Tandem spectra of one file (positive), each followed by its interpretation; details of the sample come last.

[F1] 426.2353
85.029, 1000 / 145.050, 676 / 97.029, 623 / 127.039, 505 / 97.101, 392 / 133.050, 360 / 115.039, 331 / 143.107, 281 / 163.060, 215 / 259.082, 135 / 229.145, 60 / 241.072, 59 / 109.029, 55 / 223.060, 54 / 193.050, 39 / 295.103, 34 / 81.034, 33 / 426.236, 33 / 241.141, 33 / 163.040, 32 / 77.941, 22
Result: Main product ions: 145.050 C6H9O4+, 85.029 C4H5O2+. Likely formula C18H32O10 ([M+NH4]+, ion C18H36NO10+). (p = 0.88). RT 143 s.

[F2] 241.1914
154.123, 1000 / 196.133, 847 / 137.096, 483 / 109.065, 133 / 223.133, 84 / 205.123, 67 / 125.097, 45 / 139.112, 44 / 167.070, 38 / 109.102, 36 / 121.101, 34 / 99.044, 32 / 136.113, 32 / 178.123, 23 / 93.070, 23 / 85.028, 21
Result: Peaks explained: 196.133 C11H18NO2+, 154.123 C9H16NO+. Likely formula C13H24N2O2 ([M+H]+, ion C13H25N2O2+). (p = 0.82). RT 143 s.

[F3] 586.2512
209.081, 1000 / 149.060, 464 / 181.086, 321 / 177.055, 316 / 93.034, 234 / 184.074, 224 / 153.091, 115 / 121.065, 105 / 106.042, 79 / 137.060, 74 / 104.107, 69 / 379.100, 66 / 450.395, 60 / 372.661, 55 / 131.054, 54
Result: Main product ions: 209.081 C11H13O4+, 149.060 C9H9O2+. Tentatively Citrusin B, COc1cc(C(O)C(CO)Oc2c(OC)cc(C=CCO)cc2OC)ccc1OC1OC(CO)C(O)C(O)C1O or a related isomer (C27H36O13, [M+NH4]+). (p = 0.52). RT 144 s.
Candidates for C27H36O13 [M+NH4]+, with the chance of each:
Citrusin B, COc1cc(C(O)C(CO)Oc2c(OC)cc(C=CCO)cc2OC)ccc1OC1OC(CO)C(O)C(O)C1O (30%)
Guaiacylglycerol beta-sinapyl ether 7-O-glucoside, COc1cc(C(OC2OC(CO)C(O)C(O)C2O)C(CO)Oc2c(OC)cc(C=CCO)cc2OC)ccc1O (11%)
COc1cc(C(O)C(CO)Oc2c(OC)cc(C=CCOC3OC(CO)C(O)C(O)C3O)cc2OC)ccc1O (3%)
something else (56%)

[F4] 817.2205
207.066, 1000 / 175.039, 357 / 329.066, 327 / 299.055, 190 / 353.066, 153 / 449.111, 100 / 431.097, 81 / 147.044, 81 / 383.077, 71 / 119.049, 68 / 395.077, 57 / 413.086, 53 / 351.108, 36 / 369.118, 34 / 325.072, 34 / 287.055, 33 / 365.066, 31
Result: Fragments: 207.066 C11H11O4+, 175.039 C10H7O3+. Tentatively 7-O-(6-sinapoylglucosyl)isoorientin, COc1cc(C=CC(=O)OCC2OC(Oc3cc4oc(-c5ccc(O)c(O)c5)cc(=O)c4c(O)c3C3OC(CO)C(O)C(O)C3O)C(O)C(O)C2O)cc(OC)c1O or a related isomer (C38H40O20, [M+H]+). Class: Flavonoids. (p = 0.53). RT 145 s.
Candidates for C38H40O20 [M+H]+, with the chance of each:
7-O-(6-sinapoylglucosyl)isoorientin, COc1cc(C=CC(=O)OCC2OC(Oc3cc4oc(-c5ccc(O)c(O)c5)cc(=O)c4c(O)c3C3OC(CO)C(O)C(O)C3O)C(O)C(O)C2O)cc(OC)c1O (27%)
something else (73%)

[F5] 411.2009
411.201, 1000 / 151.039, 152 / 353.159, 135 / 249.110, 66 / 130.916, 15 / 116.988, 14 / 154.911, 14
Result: Assigned ions: 249.110 C12H18NaO4+, 151.039 C8H7O3+. Best ion formula, uncertain: C19H32NaO8+. (p = 0.77). RT 146 s.

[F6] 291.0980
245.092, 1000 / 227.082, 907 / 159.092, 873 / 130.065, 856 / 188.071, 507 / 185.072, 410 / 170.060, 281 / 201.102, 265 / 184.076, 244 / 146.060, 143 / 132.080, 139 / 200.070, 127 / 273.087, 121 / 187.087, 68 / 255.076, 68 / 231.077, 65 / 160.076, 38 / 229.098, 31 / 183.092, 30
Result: Peaks explained: 245.092 C13H13N2O3+, 227.082 C13H11N2O2+, 159.092 C10H11N2+, 130.065 C9H8N+. [M+H]+ of C14H14N2O5; best candidate, uncertain: Malonyltryptophan, O=C(O)CC(=O)NC(Cc1c[nH]c2ccccc12)C(=O)O. (p = 0.68). RT 148 s.
Candidates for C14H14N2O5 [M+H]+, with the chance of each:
Malonyltryptophan, O=C(O)CC(=O)NC(Cc1c[nH]c2ccccc12)C(=O)O (68%)
something else (32%)

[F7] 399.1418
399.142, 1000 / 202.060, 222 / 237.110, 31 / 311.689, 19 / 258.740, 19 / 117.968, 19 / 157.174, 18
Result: Best ion formula, uncertain: C20H24NaO7+. (p = 0.84). RT 149 s.

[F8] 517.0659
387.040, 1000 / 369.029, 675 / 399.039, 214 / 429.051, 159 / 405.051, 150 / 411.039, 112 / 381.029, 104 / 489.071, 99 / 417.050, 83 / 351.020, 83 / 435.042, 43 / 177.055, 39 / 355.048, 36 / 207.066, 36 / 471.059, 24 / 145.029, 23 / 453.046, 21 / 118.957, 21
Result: Formula candidates: C14H22NaO19+, score 0.72. The first would be C14H22O19 as [M+Na]+. Under C14H22NaO19+: main product ions: 387.040 C9H16NaO15+, 369.029 C9H14NaO14+. RT 150 s.

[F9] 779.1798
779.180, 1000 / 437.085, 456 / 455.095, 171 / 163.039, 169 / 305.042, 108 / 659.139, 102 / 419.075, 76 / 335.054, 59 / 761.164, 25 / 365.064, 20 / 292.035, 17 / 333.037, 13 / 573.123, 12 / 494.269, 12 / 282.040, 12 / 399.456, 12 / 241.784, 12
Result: Fragment formulas: 455.095 C21H20NaO10+, 437.085 C21H18NaO9+, 305.042 C16H10NaO5+, 163.039 C9H7O3+. Tentatively Isovitexin 7-O-(6'''-caffeoyl)-glucopyranoside, O=C(C=Cc1ccc(O)c(O)c1)OCC1OC(Oc2cc3oc(-c4ccc(O)cc4)cc(=O)c3c(O)c2C2OC(CO)C(O)C(O)C2O)C(O)C(O)C1O or a related isomer (C36H36O18, [M+Na]+). Class: Flavonoids. (p = 0.53). RT 152 s.
Candidates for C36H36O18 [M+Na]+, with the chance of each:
Isovitexin 7-O-(6'''-caffeoyl)-glucopyranoside, O=C(C=Cc1ccc(O)c(O)c1)OCC1OC(Oc2cc3oc(-c4ccc(O)cc4)cc(=O)c3c(O)c2C2OC(CO)C(O)C(O)C2O)C(O)C(O)C1O (13%)
O=C(C=Cc1ccc(O)c(O)c1)OCC1OC(OC2C(c3c(O)cc4oc(-c5ccc(O)cc5)cc(=O)c4c3O)OC(CO)C(O)C2O)C(O)C(O)C1O (6%)
something else (81%)

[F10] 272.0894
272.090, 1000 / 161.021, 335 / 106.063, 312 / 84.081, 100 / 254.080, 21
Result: Likely formula C13H15NO4 ([M+Na]+, ion C13H15NNaO4+). (p = 0.78). RT 153 s.
Candidates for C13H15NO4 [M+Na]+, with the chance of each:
1-(3-hydroxybenzoyl)piperidine-2-carboxylic acid, O=C(O)C1CCCCN1C(=O)c1cccc(O)c1 (17%)
something else (83%)

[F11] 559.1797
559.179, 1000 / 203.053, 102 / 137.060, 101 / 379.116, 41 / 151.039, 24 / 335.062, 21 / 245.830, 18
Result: Fragment formulas: 379.116 C20H20NaO6+, 203.053 C6H12NaO6+, 151.039 C8H7O3+, 137.060 C8H9O2+. Likely formula C26H32O12 ([M+Na]+, ion C26H32NaO12+). (p = 0.87). RT 156 s.
Candidates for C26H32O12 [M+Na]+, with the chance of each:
1-Hydroxypinoresinol 1-O-glucoside, COc1cc(C2OCC3(OC4OC(CO)C(O)C(O)C4O)C(c4ccc(O)c(OC)c4)OCC23)ccc1O (11%)
COc1cc(CC2C(=O)OCC2C(OC2OC(CO)C(O)C(O)C2O)c2ccc(O)c(OC)c2)ccc1O (8%)
4beta-[(beta-glucopyranosyl)hydroxy]-pinoresinol, COc1cc(C2OC(OC3OC(CO)C(O)C(O)C3O)C3C(c4ccc(O)c(OC)c4)OCC23)ccc1O (6%)
COc1cc(CC2COC(=O)C2C(OC2OC(CO)C(O)C(O)C2O)c2ccc(O)c(OC)c2)ccc1O (in silico) (4%)
something else (71%)

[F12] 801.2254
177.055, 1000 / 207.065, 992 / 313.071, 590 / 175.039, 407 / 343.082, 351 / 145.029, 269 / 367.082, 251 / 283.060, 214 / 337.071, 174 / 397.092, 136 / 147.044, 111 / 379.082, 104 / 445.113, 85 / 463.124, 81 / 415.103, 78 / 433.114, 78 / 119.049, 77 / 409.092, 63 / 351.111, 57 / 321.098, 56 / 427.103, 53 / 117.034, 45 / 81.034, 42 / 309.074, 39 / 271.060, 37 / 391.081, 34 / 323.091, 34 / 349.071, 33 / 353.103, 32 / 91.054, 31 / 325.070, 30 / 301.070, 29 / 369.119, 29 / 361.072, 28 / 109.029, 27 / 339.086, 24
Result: Fragment formulas: 313.071 C17H13O6+, 207.065 C11H11O4+, 177.055 C10H9O3+, 175.039 C10H7O3+. Tentatively 6'''-O-Sinapoylsaponarin, COc1cc(C=CC(=O)OCC2OC(Oc3cc4oc(-c5ccc(O)cc5)cc(=O)c4c(O)c3C3OC(CO)C(O)C(O)C3O)C(O)C(O)C2O)cc(OC)c1O or a related isomer (C38H40O19, [M+H]+). Class: Flavonoids. (p = 0.52). RT 157 s.
Candidates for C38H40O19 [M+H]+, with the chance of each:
6'''-O-Sinapoylsaponarin, COc1cc(C=CC(=O)OCC2OC(Oc3cc4oc(-c5ccc(O)cc5)cc(=O)c4c(O)c3C3OC(CO)C(O)C(O)C3O)C(O)C(O)C2O)cc(OC)c1O (15%)
2''-O-(6-sinapoylglucosyl)isovitexin, COc1cc(C=CC(=O)OCC2OC(OC3C(c4c(O)cc5oc(-c6ccc(O)cc6)cc(=O)c5c4O)OC(CO)C(O)C3O)C(O)C(O)C2O)cc(OC)c1O (9%)
something else (76%)

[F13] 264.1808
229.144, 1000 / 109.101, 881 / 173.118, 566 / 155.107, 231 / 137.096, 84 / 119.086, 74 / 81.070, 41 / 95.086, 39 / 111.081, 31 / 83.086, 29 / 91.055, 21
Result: Main product ions: 229.144 C12H21O4+, 173.118 C9H17O3+, 109.101 C8H13+. A weak lead: MG 9:1;O, C12H22O5, [M+NH4]+. (p = 0.57). RT 158 s.

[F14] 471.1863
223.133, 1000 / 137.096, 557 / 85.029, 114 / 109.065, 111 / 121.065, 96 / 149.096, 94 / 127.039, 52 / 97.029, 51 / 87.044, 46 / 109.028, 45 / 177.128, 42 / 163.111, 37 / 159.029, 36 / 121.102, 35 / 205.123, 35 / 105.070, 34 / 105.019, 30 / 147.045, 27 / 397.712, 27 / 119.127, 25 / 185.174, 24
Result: Peaks explained: 223.133 C13H19O3+, 137.096 C9H13O+, 85.029 C4H5O2+. Best ion formula, uncertain: C22H31O11+. (p = 0.78). RT 158 s.

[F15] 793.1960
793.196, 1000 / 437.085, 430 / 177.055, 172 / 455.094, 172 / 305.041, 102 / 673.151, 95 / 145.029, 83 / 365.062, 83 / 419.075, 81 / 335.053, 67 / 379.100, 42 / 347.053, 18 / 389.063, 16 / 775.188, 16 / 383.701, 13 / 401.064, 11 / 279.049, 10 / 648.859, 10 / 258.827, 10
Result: Fragments: 437.085 C21H18NaO9+, 177.055 C10H9O3+. Tentatively 6'''-Feruloylsaponarin, COc1cc(C=CC(=O)OCC2OC(Oc3cc4oc(-c5ccc(O)cc5)cc(=O)c4c(O)c3C3OC(CO)C(O)C(O)C3O)C(O)C(O)C2O)ccc1O or a related isomer (C37H38O18, [M+Na]+). Class: Flavonoids. (p = 0.53). RT 160 s.
Candidates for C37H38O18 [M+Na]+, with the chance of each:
2''-O-(6-feruloylglucosyl)isovitexin, COc1cc(C=CC(=O)OCC2OC(OC3C(c4c(O)cc5oc(-c6ccc(O)cc6)cc(=O)c5c4O)OC(CO)C(O)C3O)C(O)C(O)C2O)ccc1O (27%)
6'''-Feruloylsaponarin, COc1cc(C=CC(=O)OCC2OC(Oc3cc4oc(-c5ccc(O)cc5)cc(=O)c4c(O)c3C3OC(CO)C(O)C(O)C3O)C(O)C(O)C2O)ccc1O (12%)
something else (61%)

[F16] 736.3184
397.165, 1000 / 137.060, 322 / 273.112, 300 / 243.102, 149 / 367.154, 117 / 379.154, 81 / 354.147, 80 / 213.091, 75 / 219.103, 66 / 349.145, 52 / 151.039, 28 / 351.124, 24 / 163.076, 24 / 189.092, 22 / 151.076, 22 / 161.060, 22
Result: Best ion formula, uncertain: C37H46N5O11+. Another ion of the same compound would help confirm this. (p = 0.54). RT 160 s.

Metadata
Sample origin: Cucumis melo
Mass spectrometer: Q Exactive
Treatment: Pseudomonas 1606 and 3610 together
Material: stem 2
Data set: bacterized plants
MassIVE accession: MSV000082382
